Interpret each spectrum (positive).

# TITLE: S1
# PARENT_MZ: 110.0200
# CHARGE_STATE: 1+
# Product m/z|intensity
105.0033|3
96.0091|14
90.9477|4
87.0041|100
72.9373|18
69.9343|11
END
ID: Likely magnesium adduct ion: MgC2H4N3O+. Confidence 0.92. RT = 12.3 min

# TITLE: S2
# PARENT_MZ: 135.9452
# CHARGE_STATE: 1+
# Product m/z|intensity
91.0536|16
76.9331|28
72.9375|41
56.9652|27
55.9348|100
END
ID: Reads as inorganic or metal-containing ion. Confidence 0.80. RT = 12.3 min

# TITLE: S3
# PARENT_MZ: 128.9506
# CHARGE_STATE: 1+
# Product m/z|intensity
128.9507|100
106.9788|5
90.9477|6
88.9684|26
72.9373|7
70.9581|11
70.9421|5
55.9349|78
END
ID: Reads as inorganic or metal-containing ion. Confidence 0.80. RT = 12.4 min

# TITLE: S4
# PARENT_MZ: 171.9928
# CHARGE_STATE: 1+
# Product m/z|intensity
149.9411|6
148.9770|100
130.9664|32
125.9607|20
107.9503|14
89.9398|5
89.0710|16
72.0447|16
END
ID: Reads as inorganic or metal-containing ion. Confidence 0.80. RT = 12.5 min

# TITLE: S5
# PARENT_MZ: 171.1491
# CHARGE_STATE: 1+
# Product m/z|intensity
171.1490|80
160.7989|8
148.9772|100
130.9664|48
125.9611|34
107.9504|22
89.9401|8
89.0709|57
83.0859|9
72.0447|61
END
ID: Best ion formula, uncertain: C9H19N2O+. Much of the strong signal is not assigned to this ion. RT = 12.5 min

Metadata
Organism or sample type: Mus musculus
Instrument: Q Exactive
Treatment: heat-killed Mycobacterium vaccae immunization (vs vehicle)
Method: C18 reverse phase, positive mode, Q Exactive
Time: day -1
Social defeat: SHC
Setting: normal light:dark cycle
Material: feces
Strain: C57BL/6N
Latitude and longitude as deposited: 40.10 N, 107.25 W
Title: ONR Primary - Stool
